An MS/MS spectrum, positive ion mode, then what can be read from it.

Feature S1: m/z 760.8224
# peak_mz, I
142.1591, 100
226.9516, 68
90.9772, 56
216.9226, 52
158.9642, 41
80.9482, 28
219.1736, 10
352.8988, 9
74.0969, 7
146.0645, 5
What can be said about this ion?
Likely salt cluster ion: C10H10O20ClNa12+. A better scan would help confirm this. It comes off at 13.8 min.

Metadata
Source given for the study: environmental samples
MS platform: Q Exactive
Preparation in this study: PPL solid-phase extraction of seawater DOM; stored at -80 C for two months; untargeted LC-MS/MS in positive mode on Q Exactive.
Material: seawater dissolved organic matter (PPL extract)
Setting: shipboard incubation experiment
Method: LC-MS/MS positive mode, Q Exactive
Project: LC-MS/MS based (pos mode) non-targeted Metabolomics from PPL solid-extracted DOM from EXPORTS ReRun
